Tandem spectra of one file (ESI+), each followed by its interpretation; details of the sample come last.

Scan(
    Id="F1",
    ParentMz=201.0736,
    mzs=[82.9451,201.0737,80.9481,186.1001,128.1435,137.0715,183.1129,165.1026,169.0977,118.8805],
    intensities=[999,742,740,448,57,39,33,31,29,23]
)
Ion formula probably C7H14NaO5+. This spectrum alone may not be enough to confirm it. Much of the strong signal is not assigned to this ion. Retention time: 0.7 min.

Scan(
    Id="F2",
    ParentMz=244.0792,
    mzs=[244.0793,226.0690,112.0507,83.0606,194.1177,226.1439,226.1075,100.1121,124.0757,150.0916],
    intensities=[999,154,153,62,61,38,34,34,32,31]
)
Ion formula probably C8H15NNaO6+. Another ion of the same compound would help confirm this. Retention time: 0.8 min.

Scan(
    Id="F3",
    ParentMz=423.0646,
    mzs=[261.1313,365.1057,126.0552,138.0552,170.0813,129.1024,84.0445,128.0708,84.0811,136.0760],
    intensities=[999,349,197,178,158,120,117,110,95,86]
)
Fragments with one fitting formula: 170.0813 C8H12NO3+, 138.0552 C7H8NO2+, 136.0760 C8H10NO+, 129.1024 C6H13N2O+, 128.0708 C6H10NO2+, 126.0552 C6H8NO2+, 84.0811 C5H10N+, 84.0445 C4H6NO+. Retention time: 0.7 min.

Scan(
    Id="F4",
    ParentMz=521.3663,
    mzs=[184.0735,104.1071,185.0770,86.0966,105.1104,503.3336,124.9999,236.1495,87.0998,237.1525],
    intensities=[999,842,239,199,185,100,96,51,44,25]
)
Fragments with one fitting formula: 104.1071 C5H14NO+, 86.0966 C5H12N+. Retention time: 9.8 min.

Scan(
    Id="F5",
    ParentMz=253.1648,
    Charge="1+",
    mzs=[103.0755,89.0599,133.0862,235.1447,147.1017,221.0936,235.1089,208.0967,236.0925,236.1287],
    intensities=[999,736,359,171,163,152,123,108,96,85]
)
Fragments with one fitting formula: 147.1017 C7H15O3+, 103.0755 C5H11O2+, 89.0599 C4H9O2+. Formula candidates: C11H25O6+ (41% of fragment height). Retention time: 3.2 min.

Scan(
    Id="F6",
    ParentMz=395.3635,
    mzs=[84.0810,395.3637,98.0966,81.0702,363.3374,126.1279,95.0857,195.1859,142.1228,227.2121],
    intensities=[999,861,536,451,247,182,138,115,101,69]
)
Likely formula C24H46N2O2 ([M+H]+, ion C24H47N2O2+). Retention time: 5.7 min.
Peak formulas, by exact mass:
- 81.0702 C6H9+
- 84.0810 C5H10N+
- 95.0857 C7H11+
- 98.0966 C6H12N+
- 126.1279 C8H16N+
- 142.1228 C8H16NO+
- 195.1859 C12H23N2+
- 227.2121 C13H27N2O+ (C11H20O lost)
- 363.3374 C23H43N2O+ (CH4O lost)
- 395.3637 C24H47N2O2+ precursor

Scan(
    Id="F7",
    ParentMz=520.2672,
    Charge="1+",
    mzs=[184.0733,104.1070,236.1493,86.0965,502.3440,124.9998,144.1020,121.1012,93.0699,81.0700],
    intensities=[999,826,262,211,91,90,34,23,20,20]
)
Formula candidates: C24H43NO9P+ (94% of fragment height). Top candidate: [M+H]+ of C24H42NO9P. Assuming C24H43NO9P+: fragment formulas: 236.1493 C10H22NO5+, 184.0733 C5H15NO4P+, 124.9998 C2H6O4P+, 104.1070 C5H14NO+, 86.0965 C5H12N+. Retention time: 9.8 min.

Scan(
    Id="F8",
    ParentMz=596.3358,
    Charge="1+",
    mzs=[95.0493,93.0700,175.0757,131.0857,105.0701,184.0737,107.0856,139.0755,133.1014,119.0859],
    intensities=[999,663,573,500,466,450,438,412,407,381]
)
Fragments with one fitting formula: 139.0755 C8H11O2+, 119.0859 C9H11+, 107.0856 C8H11+, 105.0701 C8H9+, 95.0493 C6H7O+, 93.0700 C7H9+. Formula candidates: C31H51NO8P+ (100% of fragment height). Retention time: 8.7 min.

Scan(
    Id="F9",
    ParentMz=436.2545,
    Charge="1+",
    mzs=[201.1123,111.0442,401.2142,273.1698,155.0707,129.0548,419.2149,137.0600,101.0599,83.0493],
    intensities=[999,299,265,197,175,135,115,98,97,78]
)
[M+NH4]+ of C20H34O9; a weak lead is (AA-BD)2 linear, O=C(O)CCCCC(=O)OCCCCOC(=O)CCCCC(=O)OCCCCO or something close to it. Retention time: 7.7 min.
Peak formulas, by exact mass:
- 83.0493 C5H7O+
- 101.0599 C5H9O2+
- 111.0442 C6H7O2+
- 129.0548 C6H9O3+
- 137.0600 C8H9O2+
- 155.0707 C8H11O3+
- 201.1123 C10H17O4+
- 273.1698 C14H25O5+ (C6H13NO4 lost)
Ranked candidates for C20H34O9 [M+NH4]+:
- (AA-BD)2 linear, O=C(O)CCCCC(=O)OCCCCOC(=O)CCCCC(=O)OCCCCO (11%)
- O=C(O)CCCCC(=O)OCCCCOCCCCOC(=O)CCCCC(=O)O (in silico) (3%)
- not listed (86%)

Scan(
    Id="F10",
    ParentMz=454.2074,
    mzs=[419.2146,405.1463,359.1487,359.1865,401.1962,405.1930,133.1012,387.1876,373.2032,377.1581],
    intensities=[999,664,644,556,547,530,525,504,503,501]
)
Likely formula C22H28O9 ([M+NH4]+, ion C22H32NO9+). Retention time: 7.7 min.
Peak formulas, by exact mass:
- 359.1487 C20H23O6+ (C2H9NO3 lost)
- 359.1865 C21H27O5+ (CH5NO4 lost)

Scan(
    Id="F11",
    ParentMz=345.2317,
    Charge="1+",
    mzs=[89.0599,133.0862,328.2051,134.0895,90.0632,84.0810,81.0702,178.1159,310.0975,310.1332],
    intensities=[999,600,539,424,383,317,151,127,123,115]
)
Composition C14H34NO8+; not identified further. What was isolated is the M+1 isotope of that ion. Retention time: 3.2 min.

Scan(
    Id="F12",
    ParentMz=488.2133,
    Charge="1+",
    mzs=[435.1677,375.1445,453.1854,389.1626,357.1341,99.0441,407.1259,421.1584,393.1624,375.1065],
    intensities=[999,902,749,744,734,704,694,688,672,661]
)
Composition C22H34NO11+; not identified further. Retention time: 5.0 min.
Peak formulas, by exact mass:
- 99.0441 C5H7O2+
- 357.1341 C20H21O6+ (C2H13NO5 lost)
- 375.1445 C20H23O7+ (C2H11NO4 lost)
- 393.1624 C16H27NO10+•
- 421.1584 C17H27NO11+•

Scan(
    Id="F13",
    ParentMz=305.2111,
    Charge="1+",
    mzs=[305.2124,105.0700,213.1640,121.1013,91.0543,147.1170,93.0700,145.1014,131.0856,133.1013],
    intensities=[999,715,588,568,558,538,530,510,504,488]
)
Tentatively the lipid MG 16:4 (C19H30O4, [M+H-H2O]+). Retention time: 9.0 min.
Peak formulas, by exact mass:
- 91.0543 C7H7+
- 93.0700 C7H9+
- 105.0700 C8H9+
- 121.1013 C9H13+ (C10H16O3 lost)
- 145.1014 C11H13+ (C8H16O3 lost)
- 147.1170 C11H15+ (C8H14O3 lost)
- 213.1640 C16H21+ (C3H8O3 lost)
- 305.2124 C19H29O3+ precursor

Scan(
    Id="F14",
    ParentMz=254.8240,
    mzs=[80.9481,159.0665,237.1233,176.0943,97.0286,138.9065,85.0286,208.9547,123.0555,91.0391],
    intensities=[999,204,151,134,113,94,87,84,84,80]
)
Probably not a sample metabolite as such: salt cluster ion, Cl4Na5+. Retention time: 0.7 min.

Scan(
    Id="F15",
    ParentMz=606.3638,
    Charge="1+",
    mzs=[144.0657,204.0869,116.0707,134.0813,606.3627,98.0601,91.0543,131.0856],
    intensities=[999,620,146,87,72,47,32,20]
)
Fragments with one fitting formula: 144.0657 C6H10NO3+, 134.0813 C5H12NO3+, 116.0707 C5H10NO2+. Formula candidates: C33H52NO9+ (100% of fragment height). Retention time: 9.7 min.

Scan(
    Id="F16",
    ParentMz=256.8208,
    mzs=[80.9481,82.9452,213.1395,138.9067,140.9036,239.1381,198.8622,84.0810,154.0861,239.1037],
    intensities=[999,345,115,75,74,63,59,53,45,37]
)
Reads as inorganic or metal-containing ion. Retention time: 0.7 min.

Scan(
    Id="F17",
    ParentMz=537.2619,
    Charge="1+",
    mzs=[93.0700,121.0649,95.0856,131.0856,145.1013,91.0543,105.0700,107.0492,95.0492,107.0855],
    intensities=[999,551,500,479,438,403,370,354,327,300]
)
Fragments with one fitting formula: 145.1013 C11H13+, 121.0649 C8H9O+, 107.0855 C8H11+, 107.0492 C7H7O+, 105.0700 C8H9+, 95.0856 C7H11+, 95.0492 C6H7O+, 93.0700 C7H9+, 91.0543 C7H7+. Formula candidates: C28H42O8P+ (100% of fragment height). Retention time: 8.2 min.

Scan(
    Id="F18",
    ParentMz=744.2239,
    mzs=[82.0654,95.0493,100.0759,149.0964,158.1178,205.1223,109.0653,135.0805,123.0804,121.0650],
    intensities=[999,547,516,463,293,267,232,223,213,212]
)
Fragments with one fitting formula: 158.1178 C8H16NO2+, 149.0964 C10H13O+, 135.0805 C9H11O+, 123.0804 C8H11O+, 121.0650 C8H9O+, 109.0653 C7H9O+, 100.0759 C5H10NO+, 95.0493 C6H7O+, 82.0654 C5H8N+. Retention time: 7.3 min.

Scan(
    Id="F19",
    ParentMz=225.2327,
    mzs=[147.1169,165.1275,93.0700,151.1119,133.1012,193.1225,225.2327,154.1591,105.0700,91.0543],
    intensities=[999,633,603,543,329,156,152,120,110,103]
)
Ion formula probably C14H29N2+. Much of the strong signal is not assigned to this ion. Retention time: 8.0 min.

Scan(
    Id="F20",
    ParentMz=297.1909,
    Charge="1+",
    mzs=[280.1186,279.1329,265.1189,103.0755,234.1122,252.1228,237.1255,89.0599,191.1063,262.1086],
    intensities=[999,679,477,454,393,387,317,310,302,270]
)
Fragments with one fitting formula: 103.0755 C5H11O2+, 89.0599 C4H9O2+. Retention time: 3.6 min.

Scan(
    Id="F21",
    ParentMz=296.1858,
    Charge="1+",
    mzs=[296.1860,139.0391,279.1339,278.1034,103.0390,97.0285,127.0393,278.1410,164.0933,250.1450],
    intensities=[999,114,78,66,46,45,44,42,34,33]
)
Ion formula probably C16H26NO4+. This spectrum alone may not be enough to confirm it. Retention time: 2.4 min.
Peak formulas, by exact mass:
- 97.0285 C5H5O2+ (C11H21NO2 lost)
- 103.0390 C4H7O3+ (C12H19NO lost)
- 127.0393 C6H7O3+ (C10H19NO lost)
- 139.0391 C7H7O3+ (C9H19NO lost)
- 296.1860 C16H26NO4+ precursor

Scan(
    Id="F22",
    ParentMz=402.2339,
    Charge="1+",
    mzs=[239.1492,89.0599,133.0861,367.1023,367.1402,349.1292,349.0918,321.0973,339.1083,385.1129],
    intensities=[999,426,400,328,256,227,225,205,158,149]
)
Ion formula probably C16H36NO10+. This spectrum alone may not be enough to confirm it. Much of the strong signal is not assigned to this ion. Retention time: 2.9 min.

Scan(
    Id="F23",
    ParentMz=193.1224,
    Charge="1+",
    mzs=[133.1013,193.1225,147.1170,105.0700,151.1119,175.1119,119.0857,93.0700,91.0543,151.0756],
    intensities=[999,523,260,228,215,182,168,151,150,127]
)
[M+H-H2O]+ of C12H18O3; probably Jasmonic acid, CCC=CCC1C(=O)CCC1CC(=O)O or a near isomer. Retention time: 9.7 min.
Peak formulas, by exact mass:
- 91.0543 C7H7+ (C5H10O2 lost)
- 93.0700 C7H9+ (C5H8O2 lost)
- 105.0700 C8H9+ (C4H8O2 lost)
- 119.0857 C9H11+ (C3H6O2 lost)
- 147.1170 C11H15+ (CH2O2 lost)
- 151.0756 C9H11O2+ (C3H6 lost)
- 151.1119 C10H15O+ (C2H2O lost)
- 175.1119 C12H15O+ (H2O lost)
- 193.1225 C12H17O2+ precursor
Ranked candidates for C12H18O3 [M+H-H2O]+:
- Jasmonic acid, CCC=CCC1C(=O)CCC1CC(=O)O (37%)
- not listed (63%)

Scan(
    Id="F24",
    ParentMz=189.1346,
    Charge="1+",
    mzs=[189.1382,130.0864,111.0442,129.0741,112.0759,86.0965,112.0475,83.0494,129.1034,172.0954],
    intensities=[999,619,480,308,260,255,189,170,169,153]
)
Fragments with one fitting formula: 130.0864 C6H12NO2+, 112.0759 C6H10NO+, 86.0965 C5H12N+. Retention time: 0.7 min.

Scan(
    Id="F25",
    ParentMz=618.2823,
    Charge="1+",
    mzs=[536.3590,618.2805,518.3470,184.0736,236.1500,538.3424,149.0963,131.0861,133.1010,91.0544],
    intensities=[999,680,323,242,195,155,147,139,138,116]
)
Fragments with one fitting formula: 149.0963 C10H13O+, 91.0544 C7H7+. Retention time: 8.8 min.

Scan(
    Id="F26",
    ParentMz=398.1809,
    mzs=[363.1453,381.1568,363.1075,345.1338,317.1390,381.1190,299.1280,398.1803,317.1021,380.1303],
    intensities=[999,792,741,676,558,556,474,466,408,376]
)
Likely formula C19H24O8 ([M+NH4]+, ion C19H28NO8+). Retention time: 3.8 min.
Peak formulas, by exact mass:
- 299.1280 C18H19O4+ (CH9NO4 lost)
- 317.1021 C17H17O6+ (C2H11NO2 lost)
- 317.1390 C18H21O5+ (CH7NO3 lost)
- 345.1338 C19H21O6+ (2 H2O + NH3 lost)
- 398.1803 C19H28NO8+ precursor

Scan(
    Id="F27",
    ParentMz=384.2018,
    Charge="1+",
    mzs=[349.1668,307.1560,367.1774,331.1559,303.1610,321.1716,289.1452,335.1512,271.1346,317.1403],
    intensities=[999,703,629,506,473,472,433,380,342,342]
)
Ion formula probably C19H30NO7+. Another ion of the same compound would help confirm this. Retention time: 6.9 min.

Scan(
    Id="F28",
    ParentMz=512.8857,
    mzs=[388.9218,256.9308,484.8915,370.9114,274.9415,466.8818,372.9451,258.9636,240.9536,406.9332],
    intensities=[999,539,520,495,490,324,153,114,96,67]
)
Reads as inorganic or metal-containing ion. Retention time: 0.6 min.

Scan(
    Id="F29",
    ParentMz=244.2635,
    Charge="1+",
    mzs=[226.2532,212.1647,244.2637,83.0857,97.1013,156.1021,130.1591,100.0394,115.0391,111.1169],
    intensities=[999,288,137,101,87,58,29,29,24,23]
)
Likely formula C15H33NO ([M+H]+, ion C15H34NO+). Retention time: 9.2 min.
Peak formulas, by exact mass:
- 83.0857 C6H11+ (C9H23NO lost)
- 97.1013 C7H13+ (C8H21NO lost)
- 226.2532 C15H32N+ (H2O lost)
- 244.2637 C15H34NO+ precursor
Ranked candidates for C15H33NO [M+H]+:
- 1-aminopentadecan-2-ol, CCCCCCCCCCCCCC(O)CN (6%)
- not listed (94%)

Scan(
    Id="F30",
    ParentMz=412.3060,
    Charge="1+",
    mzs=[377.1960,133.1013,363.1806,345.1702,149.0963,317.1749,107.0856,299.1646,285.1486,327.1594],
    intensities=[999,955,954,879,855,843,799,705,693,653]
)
Ion formula probably C23H42NO5+. Much of the strong signal is not assigned to this ion. Retention time: 8.8 min.

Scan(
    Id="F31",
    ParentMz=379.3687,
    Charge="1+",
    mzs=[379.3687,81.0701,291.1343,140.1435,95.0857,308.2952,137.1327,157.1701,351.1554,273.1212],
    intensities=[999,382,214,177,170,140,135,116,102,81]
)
Likely formula C24H46N2O ([M+H]+, ion C24H47N2O+). Retention time: 5.8 min.
Peak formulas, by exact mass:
- 81.0701 C6H9+
- 95.0857 C7H11+
- 137.1327 C10H17+
- 140.1435 C9H18N+
- 157.1701 C9H21N2+
- 308.2952 C20H38NO+ (C4H9N lost)
- 379.3687 C24H47N2O+ precursor

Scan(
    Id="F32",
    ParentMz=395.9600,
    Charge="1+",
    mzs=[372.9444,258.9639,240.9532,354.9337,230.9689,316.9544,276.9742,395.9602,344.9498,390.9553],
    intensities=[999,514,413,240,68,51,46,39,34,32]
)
Reads as inorganic or metal-containing ion. Retention time: 0.6 min.

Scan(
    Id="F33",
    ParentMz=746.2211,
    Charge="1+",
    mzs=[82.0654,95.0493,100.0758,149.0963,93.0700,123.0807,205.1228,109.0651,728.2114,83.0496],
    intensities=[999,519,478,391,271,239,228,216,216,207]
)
Losses from the precursor: H2O to 728.2114. Formula candidates: C40H37NNaO12+ (100% of fragment height). Top candidate: [M+Na]+ of C40H37NO12. Assuming C40H37NNaO12+: fragments: 728.2114 C40H35NNaO11+, 205.1228 C13H17O2+, 149.0963 C10H13O+, 123.0807 C8H11O+, 109.0651 C7H9O+, 100.0758 C5H10NO+, 95.0493 C6H7O+, 93.0700 C7H9+, 83.0496 C5H7O+, 82.0654 C5H8N+. Retention time: 7.3 min.

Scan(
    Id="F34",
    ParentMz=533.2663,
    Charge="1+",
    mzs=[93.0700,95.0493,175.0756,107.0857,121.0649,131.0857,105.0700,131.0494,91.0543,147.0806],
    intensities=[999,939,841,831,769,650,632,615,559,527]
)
Fragments with one fitting formula: 121.0649 C8H9O+, 107.0857 C8H11+, 105.0700 C8H9+, 95.0493 C6H7O+, 93.0700 C7H9+, 91.0543 C7H7+. Formula candidates: C29H42O7P+ (100% of fragment height). Retention time: 8.7 min.

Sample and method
Source given for the study: Ocean Environmental Samples
MS platform: Q Exactive
Method: Q Exactive
Setting: ocean, CCE P2107 cruise
Data set: 220420 CCEP2107JA EnvMetabOrbi
